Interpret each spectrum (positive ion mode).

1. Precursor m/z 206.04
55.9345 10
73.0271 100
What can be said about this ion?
Reads as inorganic or metal-containing ion. A better scan would help confirm this. Confidence 0.78. tR 0.7 min.

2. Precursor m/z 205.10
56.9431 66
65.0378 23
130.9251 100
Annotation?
Reads as inorganic or metal-containing ion. A better scan would help confirm this. Confidence 0.78. tR 0.5 min.

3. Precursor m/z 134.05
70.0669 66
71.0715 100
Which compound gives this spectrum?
Reads as inorganic or metal-containing ion. A better scan would help confirm this. Confidence 0.78. tR 1.0 min.

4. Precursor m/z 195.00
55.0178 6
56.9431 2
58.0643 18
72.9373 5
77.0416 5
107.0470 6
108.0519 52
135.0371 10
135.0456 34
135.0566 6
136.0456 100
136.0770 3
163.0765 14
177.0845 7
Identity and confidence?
Reads as inorganic or metal-containing ion. A better scan would help confirm this. Confidence 0.78. tR 0.8 min.

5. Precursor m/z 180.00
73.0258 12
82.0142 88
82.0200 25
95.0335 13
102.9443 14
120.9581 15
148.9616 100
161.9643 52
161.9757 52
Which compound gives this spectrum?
Reads as inorganic or metal-containing ion. Confidence 0.80. tR 0.9 min.

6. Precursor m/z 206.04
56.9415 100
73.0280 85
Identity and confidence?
Reads as inorganic or metal-containing ion. A better scan would help confirm this. Confidence 0.78. tR 0.5 min.

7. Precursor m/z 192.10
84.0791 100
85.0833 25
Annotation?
Reads as inorganic or metal-containing ion. A better scan would help confirm this. Confidence 0.78. tR 1.0 min.

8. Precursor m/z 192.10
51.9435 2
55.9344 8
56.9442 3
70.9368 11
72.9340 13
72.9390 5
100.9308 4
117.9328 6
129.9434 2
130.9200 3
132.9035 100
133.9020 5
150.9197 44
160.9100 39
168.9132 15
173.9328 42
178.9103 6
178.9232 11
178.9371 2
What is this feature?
Reads as inorganic or metal-containing ion. A better scan would help confirm this. Confidence 0.78. tR 0.5 min.

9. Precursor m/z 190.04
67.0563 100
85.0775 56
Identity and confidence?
Reads as inorganic or metal-containing ion. A better scan would help confirm this. Confidence 0.78. tR 1.0 min.

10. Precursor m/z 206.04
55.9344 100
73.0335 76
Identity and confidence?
Reads as inorganic or metal-containing ion. A better scan would help confirm this. Confidence 0.78. tR 0.7 min.

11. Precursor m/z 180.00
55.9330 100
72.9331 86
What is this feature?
Reads as inorganic or metal-containing ion. A better scan would help confirm this. Confidence 0.78. tR 0.6 min.

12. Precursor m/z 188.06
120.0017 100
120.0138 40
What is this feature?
Reads as inorganic or metal-containing ion. A better scan would help confirm this. Confidence 0.78. tR 1.0 min.

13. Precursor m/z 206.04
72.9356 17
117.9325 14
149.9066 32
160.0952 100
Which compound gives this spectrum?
Reads as inorganic or metal-containing ion. A better scan would help confirm this. Confidence 0.78. tR 0.6 min.

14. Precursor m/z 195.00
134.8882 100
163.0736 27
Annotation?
Reads as inorganic or metal-containing ion. A better scan would help confirm this. Confidence 0.78. tR 0.7 min.

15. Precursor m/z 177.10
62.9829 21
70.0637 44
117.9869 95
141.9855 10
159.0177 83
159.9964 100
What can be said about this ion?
Reads as inorganic or metal-containing ion. A better scan would help confirm this. Confidence 0.78. tR 1.0 min.

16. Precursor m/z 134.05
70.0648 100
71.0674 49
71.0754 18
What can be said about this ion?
Reads as inorganic or metal-containing ion. A better scan would help confirm this. Confidence 0.78. tR 1.0 min.

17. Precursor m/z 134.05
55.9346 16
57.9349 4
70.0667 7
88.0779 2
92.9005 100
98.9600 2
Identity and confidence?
Reads as inorganic or metal-containing ion. A better scan would help confirm this. Confidence 0.78. tR 0.8 min.

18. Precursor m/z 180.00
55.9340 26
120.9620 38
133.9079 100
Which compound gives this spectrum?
Reads as inorganic or metal-containing ion. A better scan would help confirm this. Confidence 0.78. tR 0.7 min.

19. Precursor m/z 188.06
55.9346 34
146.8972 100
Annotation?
Reads as inorganic or metal-containing ion. A better scan would help confirm this. Confidence 0.78. tR 0.7 min.

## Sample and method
Organism or sample type: Mus musculus
Acquired on: ABI Sciex 5600 TripleTOF
Genotype: Ahr knockout (Ahr-/-)
Material: serum
Treatment: none (chow diet)
This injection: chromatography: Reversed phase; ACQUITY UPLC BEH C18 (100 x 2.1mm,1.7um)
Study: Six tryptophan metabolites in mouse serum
